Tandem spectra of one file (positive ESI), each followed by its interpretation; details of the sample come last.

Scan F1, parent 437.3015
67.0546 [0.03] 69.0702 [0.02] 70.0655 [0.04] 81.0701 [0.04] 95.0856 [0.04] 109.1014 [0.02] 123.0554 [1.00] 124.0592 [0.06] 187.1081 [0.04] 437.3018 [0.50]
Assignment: Tentative composition C24H41N2O5+. A better scan would help confirm this. It comes off at 3.0 min.
Peaks:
81.0701: C6H9+
123.0554: C6H7N2O+
437.3018: C24H41N2O5+ (precursor)

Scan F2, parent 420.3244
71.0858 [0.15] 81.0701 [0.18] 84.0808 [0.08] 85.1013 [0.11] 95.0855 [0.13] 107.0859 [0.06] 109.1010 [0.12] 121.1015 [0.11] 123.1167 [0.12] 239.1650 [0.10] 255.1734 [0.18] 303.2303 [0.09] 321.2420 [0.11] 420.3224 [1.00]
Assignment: Small ions: 123.1167 C9H15+, 121.1015 C9H13+, 109.1010 C8H13+, 107.0859 C8H11+, 95.0855 C7H11+, 85.1013 C6H13+, 84.0808 C5H10N+, 81.0701 C6H9+, 71.0858 C5H11+. Candidate ion formulas, none certain: C24H42N3O3+ 0.50; C29H42NO+ 0.10. It comes off at 3.2 min.

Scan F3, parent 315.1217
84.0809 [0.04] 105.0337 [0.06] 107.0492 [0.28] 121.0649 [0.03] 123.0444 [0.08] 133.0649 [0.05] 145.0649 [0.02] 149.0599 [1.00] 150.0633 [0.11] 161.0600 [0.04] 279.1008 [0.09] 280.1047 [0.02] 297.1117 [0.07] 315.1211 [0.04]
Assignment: Ion C18H19O5+, likely [M+H]+ of C18H18O5; structure open. Class: Furanoid lignans. It comes off at 3.0 min.
Ranked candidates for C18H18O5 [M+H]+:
4-Hydroxyenterolactone, O=C1OCC(Cc2cccc(O)c2)C1Cc1ccc(O)c(O)c1 0.23
4'-Hydroxyenterolactone, O=C1OCC(Cc2ccc(O)c(O)c2)C1Cc1cccc(O)c1 0.20
5-Hydroxyenterolactone, O=C1OCC(Cc2cccc(O)c2)C1Cc1cc(O)cc(O)c1 0.06
2'-Hydroxyenterolactone, O=C1OCC(Cc2cccc(O)c2O)C1Cc1cccc(O)c1 0.05
something else 0.46
Peaks:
105.0337: C7H5O+
107.0492: C7H7O+
123.0444: C7H7O2+ (C11H12O3 lost)
133.0649: C9H9O+ (C9H10O4 lost)
149.0599: C9H9O2+ (C9H10O3 lost)
279.1008: C18H15O3+ (2 H2O lost)
297.1117: C18H17O4+ (H2O lost)
315.1211: C18H19O5+ (precursor)

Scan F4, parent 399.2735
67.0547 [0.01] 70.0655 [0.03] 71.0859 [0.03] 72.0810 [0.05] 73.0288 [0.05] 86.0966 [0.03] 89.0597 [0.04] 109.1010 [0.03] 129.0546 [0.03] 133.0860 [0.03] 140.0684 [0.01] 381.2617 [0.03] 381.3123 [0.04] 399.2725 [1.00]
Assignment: Losses from the precursor: H2O to 381.2617. Small ions: 133.0860 C6H13O3+, 109.1010 C8H13+, 89.0597 C4H9O2+, 86.0966 C5H12N+, 73.0288 C3H5O2+, 72.0810 C4H10N+, 71.0859 C5H11+, 70.0655 C4H8N+, 67.0547 C5H7+. It comes off at 3.0 min.

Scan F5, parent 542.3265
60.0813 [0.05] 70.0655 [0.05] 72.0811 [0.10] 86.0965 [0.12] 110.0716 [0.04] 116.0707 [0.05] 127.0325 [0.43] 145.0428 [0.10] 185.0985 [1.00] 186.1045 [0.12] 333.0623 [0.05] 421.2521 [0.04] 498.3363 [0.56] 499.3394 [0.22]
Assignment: Losses from the precursor: CO2 to 498.3363. Small ions: 116.0707 C5H10NO2+, 86.0965 C5H12N+, 72.0811 C4H10N+, 70.0655 C4H8N+, 60.0813 C3H10N+. It comes off at 3.1 min.

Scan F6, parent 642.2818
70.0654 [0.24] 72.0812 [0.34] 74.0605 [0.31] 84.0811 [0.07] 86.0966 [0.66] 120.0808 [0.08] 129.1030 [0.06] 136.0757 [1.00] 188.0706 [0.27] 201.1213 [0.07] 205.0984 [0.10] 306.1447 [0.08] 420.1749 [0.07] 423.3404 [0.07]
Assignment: Ion C31H40N5O10+, likely [M+H]+ of C31H39N5O10; structure open. It comes off at 2.9 min.
Ranked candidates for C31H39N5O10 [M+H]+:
CC(O)C(=O)NC(C(=O)NC(Cc1ccc(O)cc1)C(=O)NC(C(=O)NC(Cc1c[nH]c2ccccc12)C(=O)O)C(C)O)C(C)O (in silico) 0.10
something else 0.90
Peaks:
70.0654: C4H8N+
72.0812: C4H10N+
74.0605: C3H8NO+
84.0811: C5H10N+
86.0966: C5H12N+
120.0808: C8H10N+
129.1030: C6H13N2O+
136.0757: C8H10NO+
188.0706: C11H10NO2+
205.0984: C11H13N2O2+
306.1447: C15H20N3O4+

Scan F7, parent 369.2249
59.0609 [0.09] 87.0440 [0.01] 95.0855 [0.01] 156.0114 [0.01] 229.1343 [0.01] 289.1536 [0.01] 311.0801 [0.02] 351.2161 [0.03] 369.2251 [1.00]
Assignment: Tentative composition C18H34NaO6+. Another ion of the same compound would help confirm this. It comes off at 3.1 min.

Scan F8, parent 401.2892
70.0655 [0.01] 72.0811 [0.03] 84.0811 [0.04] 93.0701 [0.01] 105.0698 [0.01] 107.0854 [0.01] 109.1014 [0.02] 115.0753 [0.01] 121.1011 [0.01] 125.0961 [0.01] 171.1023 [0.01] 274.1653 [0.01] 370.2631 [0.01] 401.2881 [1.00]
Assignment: Small ions: 171.1023 C9H15O3+, 121.1011 C9H13+, 109.1014 C8H13+, 107.0854 C8H11+, 105.0698 C8H9+, 93.0701 C7H9+, 84.0811 C5H10N+, 72.0811 C4H10N+, 70.0655 C4H8N+. It comes off at 3.2 min.

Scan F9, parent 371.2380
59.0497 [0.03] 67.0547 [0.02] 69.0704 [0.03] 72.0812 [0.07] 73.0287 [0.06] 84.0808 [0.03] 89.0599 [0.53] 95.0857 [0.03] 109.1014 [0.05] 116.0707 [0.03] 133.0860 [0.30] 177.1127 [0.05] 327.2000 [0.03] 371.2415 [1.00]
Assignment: Small ions: 133.0860 C6H13O3+, 109.1014 C8H13+, 89.0599 C4H9O2+, 73.0287 C3H5O2+, 72.0812 C4H10N+. It comes off at 3.0 min.

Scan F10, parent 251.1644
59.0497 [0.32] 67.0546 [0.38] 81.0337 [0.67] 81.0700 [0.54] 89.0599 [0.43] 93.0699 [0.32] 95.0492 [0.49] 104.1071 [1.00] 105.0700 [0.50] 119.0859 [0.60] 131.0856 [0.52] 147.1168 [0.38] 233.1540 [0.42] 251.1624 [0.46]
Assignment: Losses from the precursor: H2O to 233.1540. Small ions: 147.1168 C11H15+, 131.0856 C10H11+, 119.0859 C9H11+, 105.0700 C8H9+, 104.1071 C5H14NO+, 95.0492 C6H7O+, 93.0699 C7H9+, 89.0599 C4H9O2+, 81.0700 C6H9+, 81.0337 C5H5O+, 67.0546 C5H7+, 59.0497 C3H7O+. It comes off at 3.0 min.

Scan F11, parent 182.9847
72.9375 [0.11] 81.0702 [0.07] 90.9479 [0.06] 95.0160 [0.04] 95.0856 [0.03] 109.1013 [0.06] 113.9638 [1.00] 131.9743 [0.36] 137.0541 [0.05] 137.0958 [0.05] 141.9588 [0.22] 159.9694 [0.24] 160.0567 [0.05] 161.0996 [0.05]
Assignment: Reads as inorganic or metal-containing ion. It comes off at 3.0 min.

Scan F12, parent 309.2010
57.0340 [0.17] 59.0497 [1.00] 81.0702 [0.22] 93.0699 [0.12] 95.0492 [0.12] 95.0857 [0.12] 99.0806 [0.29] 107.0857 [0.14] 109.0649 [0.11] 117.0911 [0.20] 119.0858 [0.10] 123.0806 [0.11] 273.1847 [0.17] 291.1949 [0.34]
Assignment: Small ions: 123.0806 C8H11O+, 119.0858 C9H11+, 117.0911 C6H13O2+, 109.0649 C7H9O+, 107.0857 C8H11+, 99.0806 C6H11O+, 95.0857 C7H11+, 95.0492 C6H7O+, 93.0699 C7H9+, 81.0702 C6H9+, 59.0497 C3H7O+, 57.0340 C3H5O+. It comes off at 3.0 min.

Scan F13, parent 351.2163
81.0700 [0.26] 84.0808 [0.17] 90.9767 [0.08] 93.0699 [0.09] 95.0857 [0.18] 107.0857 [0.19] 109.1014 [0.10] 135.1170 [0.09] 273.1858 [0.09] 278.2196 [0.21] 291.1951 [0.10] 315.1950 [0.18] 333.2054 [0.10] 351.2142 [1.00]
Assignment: Losses from the precursor: H2O to 333.2054, 2 H2O to 315.1950, C2H4O2 to 291.1951. Small ions: 135.1170 C10H15+, 109.1014 C8H13+, 107.0857 C8H11+, 95.0857 C7H11+, 93.0699 C7H9+, 84.0808 C5H10N+, 81.0700 C6H9+. It comes off at 3.1 min.

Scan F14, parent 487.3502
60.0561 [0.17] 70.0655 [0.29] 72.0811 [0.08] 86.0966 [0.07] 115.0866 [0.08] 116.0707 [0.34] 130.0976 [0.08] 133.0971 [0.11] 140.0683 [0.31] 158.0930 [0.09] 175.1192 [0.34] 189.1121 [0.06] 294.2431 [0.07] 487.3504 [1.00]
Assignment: Tentative composition C27H48N2NaO4+. Class: Steroids and steroid derivatives. Another ion of the same compound would help confirm this. It comes off at 3.0 min.
Peaks:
70.0655: C4H8N+
72.0811: C4H10N+
86.0966: C5H12N+
115.0866: C5H11N2O+
116.0707: C5H10NO2+
133.0971: C5H13N2O2+
140.0683: C5H11NNaO2+
189.1121: C9H17O4+
294.2431: C18H32NO2+ (C9H16NNaO2 lost)
487.3504: C27H48N2NaO4+ (precursor)

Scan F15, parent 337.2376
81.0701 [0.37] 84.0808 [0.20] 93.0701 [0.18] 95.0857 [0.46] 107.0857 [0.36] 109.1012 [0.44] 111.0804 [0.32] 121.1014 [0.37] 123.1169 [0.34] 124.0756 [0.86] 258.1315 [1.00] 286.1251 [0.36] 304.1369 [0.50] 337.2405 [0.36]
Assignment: Small ions: 123.1169 C9H15+, 121.1014 C9H13+, 109.1012 C8H13+, 107.0857 C8H11+, 95.0857 C7H11+, 93.0701 C7H9+, 84.0808 C5H10N+, 81.0701 C6H9+. It comes off at 3.0 min.

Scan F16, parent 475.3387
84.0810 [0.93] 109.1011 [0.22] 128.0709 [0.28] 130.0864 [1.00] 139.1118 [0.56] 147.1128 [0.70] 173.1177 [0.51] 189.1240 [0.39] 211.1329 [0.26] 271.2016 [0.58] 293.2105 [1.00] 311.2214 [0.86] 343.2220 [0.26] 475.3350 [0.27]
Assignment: Tentative composition C24H47N2O7+. It comes off at 3.1 min.
Peaks:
84.0810: C5H10N+
109.1011: C8H13+
128.0709: C6H10NO2+
130.0864: C6H12NO2+
139.1118: C9H15O+
147.1128: C6H15N2O2+
173.1177: C9H17O3+
189.1240: C8H17N2O3+
211.1329: C12H19O3+
271.2016: C14H27N2O3+
311.2214: C18H31O4+ (C6H16N2O3 lost)
343.2220: C17H31N2O5+ (C7H16O2 lost)
475.3350: C24H47N2O7+ (precursor)

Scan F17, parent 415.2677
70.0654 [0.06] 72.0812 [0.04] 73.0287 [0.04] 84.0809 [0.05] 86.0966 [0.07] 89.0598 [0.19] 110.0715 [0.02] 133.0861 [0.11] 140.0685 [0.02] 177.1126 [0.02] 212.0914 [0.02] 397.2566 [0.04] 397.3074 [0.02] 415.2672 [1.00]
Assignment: Losses from the precursor: H2O to 397.2566. Small ions: 133.0861 C6H13O3+, 89.0598 C4H9O2+, 86.0966 C5H12N+, 84.0809 C5H10N+, 73.0287 C3H5O2+, 72.0812 C4H10N+, 70.0654 C4H8N+. It comes off at 3.0 min.

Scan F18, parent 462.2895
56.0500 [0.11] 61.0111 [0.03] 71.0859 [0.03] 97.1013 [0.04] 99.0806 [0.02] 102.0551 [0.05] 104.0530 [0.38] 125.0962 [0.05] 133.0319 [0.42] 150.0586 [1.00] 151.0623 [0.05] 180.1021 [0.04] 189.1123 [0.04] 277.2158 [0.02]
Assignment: Tentative composition C23H44NO6S+. It comes off at 3.0 min.
Peaks:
56.0500: C3H6N+
97.1013: C7H13+
102.0551: C4H8NO2+
104.0530: C4H10NS+
125.0962: C8H13O+
133.0319: C5H9O2S+
150.0586: C5H12NO2S+

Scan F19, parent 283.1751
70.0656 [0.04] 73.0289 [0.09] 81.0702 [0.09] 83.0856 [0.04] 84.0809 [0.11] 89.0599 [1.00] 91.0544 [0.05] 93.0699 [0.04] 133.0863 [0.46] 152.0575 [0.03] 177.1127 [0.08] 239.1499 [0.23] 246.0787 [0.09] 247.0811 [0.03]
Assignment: Small ions: 133.0863 C6H13O3+, 89.0599 C4H9O2+, 84.0809 C5H10N+, 81.0702 C6H9+, 73.0289 C3H5O2+. It comes off at 3.0 min.

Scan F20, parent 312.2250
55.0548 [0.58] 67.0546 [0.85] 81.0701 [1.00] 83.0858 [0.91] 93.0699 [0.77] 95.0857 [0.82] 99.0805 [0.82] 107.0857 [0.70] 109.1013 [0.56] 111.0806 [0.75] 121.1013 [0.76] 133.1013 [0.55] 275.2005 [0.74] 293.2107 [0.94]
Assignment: Small ions: 111.0806 C7H11O+, 109.1013 C8H13+, 107.0857 C8H11+, 99.0805 C6H11O+, 95.0857 C7H11+, 93.0699 C7H9+, 83.0858 C6H11+, 81.0701 C6H9+, 67.0546 C5H7+, 55.0548 C4H7+. It comes off at 3.0 min.

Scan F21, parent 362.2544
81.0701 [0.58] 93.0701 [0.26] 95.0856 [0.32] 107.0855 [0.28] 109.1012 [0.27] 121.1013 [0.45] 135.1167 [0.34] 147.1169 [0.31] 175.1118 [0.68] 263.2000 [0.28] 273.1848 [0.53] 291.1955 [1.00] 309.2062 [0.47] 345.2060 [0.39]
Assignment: Tentatively delta14-9-PhytoF, CCC(O)C=CC(O)C1CC(O)C(CCCCCCCC(=O)O)O1 or a related isomer (C18H32O6, [M+NH4]+). It comes off at 3.1 min.
Ranked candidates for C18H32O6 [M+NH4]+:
delta14-10-PhytoF, CCC(O)C=CC1OC(C(O)CCCCCCCC(=O)O)CC1O 0.13
delta14-9-PhytoF, CCC(O)C=CC(O)C1CC(O)C(CCCCCCCC(=O)O)O1 0.09
delta10-13-PhytoF, CCC1OC(C(O)C=CC(O)CCCCCCCC(=O)O)CC1O 0.04
FA 18:2+4O, CCC(O)C1CC(O)C(C=CC(O)CCCCCCCC(=O)O)O1 0.04
something else 0.70
Peaks:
81.0701: C6H9+
93.0701: C7H9+
95.0856: C7H11+
107.0855: C8H11+
109.1012: C8H13+
121.1013: C9H13+
135.1167: C10H15+
147.1169: C11H15+
175.1118: C12H15O+ (C6H21NO5 lost)
263.2000: C17H27O2+ (CH9NO4 lost)
273.1848: C18H25O2+ (H11NO4 lost)
291.1955: C18H27O3+ (H9NO3 lost)
309.2062: C18H29O4+ (2 H2O + NH3 lost)

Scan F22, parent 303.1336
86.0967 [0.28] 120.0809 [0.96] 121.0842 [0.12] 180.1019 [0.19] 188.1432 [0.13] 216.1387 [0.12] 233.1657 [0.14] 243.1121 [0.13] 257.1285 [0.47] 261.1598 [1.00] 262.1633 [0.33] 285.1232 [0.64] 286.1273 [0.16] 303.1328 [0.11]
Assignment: Ion C16H19N2O4+, likely [M+H]+ of C16H18N2O4; structure open. A better scan would help confirm this. It comes off at 3.1 min.
Peaks:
86.0967: C5H12N+
120.0809: C8H10N+ (C8H9NO4 lost)
180.1019: C10H14NO2+ (C6H5NO2 lost)
188.1432: C13H18N+ (C3HNO4 lost)
216.1387: C14H18NO+ (C2HNO3 lost)
243.1121: C14H15N2O2+ (C2H4O2 lost)
257.1285: C15H17N2O2+ (CH2O2 lost)
285.1232: C16H17N2O3+ (H2O lost)
303.1328: C16H19N2O4+ (precursor)

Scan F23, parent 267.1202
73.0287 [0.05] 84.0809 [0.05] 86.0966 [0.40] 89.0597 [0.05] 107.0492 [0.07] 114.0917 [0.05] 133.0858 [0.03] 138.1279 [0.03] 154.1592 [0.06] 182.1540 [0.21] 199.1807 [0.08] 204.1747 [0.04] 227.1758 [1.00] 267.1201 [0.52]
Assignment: Small ions: 114.0917 C6H12NO+, 89.0597 C4H9O2+, 86.0966 C5H12N+, 84.0809 C5H10N+. It comes off at 3.0 min.

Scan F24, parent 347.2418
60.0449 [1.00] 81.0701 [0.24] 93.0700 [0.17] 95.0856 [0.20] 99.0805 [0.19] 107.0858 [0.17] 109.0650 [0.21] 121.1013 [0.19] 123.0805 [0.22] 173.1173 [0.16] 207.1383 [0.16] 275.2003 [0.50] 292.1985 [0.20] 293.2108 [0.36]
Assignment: Tentative composition C18H35O6+. It comes off at 3.2 min.
Peaks:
81.0701: C6H9+
93.0700: C7H9+
95.0856: C7H11+
99.0805: C6H11O+
107.0858: C8H11+
109.0650: C7H9O+
121.1013: C9H13+
123.0805: C8H11O+
173.1173: C9H17O3+ (C9H18O3 lost)
275.2003: C18H27O2+ (H8O4 lost)
293.2108: C18H29O3+ (3 H2O lost)

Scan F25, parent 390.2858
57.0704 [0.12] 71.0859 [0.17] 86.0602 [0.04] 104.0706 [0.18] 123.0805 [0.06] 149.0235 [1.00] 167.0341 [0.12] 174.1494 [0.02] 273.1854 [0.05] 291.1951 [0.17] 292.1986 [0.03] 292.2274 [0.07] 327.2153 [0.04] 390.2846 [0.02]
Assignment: Small ions: 104.0706 C4H10NO2+, 71.0859 C5H11+, 57.0704 C4H9+. It comes off at 3.2 min.

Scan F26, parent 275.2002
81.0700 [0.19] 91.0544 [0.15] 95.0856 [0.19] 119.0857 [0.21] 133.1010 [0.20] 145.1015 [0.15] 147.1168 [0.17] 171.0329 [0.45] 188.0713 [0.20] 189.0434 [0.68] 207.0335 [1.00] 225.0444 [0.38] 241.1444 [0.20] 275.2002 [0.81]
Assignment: Tentative composition C18H27O2+. Some main peaks are unassigned, so the spectrum may be mixed. It comes off at 3.2 min.

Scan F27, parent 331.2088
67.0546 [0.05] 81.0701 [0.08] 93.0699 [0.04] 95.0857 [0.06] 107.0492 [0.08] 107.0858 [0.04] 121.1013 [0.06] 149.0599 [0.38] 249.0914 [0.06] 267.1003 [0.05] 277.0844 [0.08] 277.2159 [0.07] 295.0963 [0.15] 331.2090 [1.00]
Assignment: Tentative composition C15H32NaO6+. Another ion of the same compound would help confirm this. It comes off at 2.9 min.

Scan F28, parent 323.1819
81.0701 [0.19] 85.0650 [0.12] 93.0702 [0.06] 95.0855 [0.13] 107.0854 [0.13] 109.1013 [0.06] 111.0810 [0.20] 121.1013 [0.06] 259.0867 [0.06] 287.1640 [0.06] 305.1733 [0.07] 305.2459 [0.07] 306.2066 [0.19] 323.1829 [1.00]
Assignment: Small ions: 121.1013 C9H13+, 111.0810 C7H11O+, 109.1013 C8H13+, 107.0854 C8H11+, 95.0855 C7H11+, 93.0702 C7H9+, 85.0650 C5H9O+, 81.0701 C6H9+. It comes off at 3.1 min.

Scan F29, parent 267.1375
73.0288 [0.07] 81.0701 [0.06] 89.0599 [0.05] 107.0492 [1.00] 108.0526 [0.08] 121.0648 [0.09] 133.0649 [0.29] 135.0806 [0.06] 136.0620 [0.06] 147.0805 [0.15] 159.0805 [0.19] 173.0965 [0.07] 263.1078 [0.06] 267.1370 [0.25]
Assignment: Ion C18H19O2+, likely [M+H]+ of C18H18O2; structure open. It comes off at 3.2 min.
Ranked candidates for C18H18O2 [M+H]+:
4b,5,6,10b,11,12-hexahydrochrysene-2,8-diol, Oc1ccc2c(c1)CCC1c3ccc(O)cc3CCC21 0.08
Oc1ccc2c(c1)CCC1(C2)Cc2ccc(O)cc2C1 0.05
Oc1ccc2c(c1)CC1(CC2)Cc2ccc(O)cc2C1 0.04
something else 0.83
Peaks:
73.0288: C3H5O2+ (C15H14 lost)
81.0701: C6H9+ (C12H10O2 lost)
107.0492: C7H7O+ (C11H12O lost)
121.0648: C8H9O+ (C10H10O lost)
133.0649: C9H9O+ (C9H10O lost)
135.0806: C9H11O+ (C9H8O lost)
147.0805: C10H11O+ (C8H8O lost)
159.0805: C11H11O+ (C7H8O lost)
173.0965: C12H13O+ (C6H6O lost)
267.1370: C18H19O2+ (precursor)

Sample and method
Organism or sample type: Mus musculus
MS platform: Q Exactive
Method: C18 UHPLC, Q Exactive, positive mode
Material: feces
Strain: C57BL/6N
Data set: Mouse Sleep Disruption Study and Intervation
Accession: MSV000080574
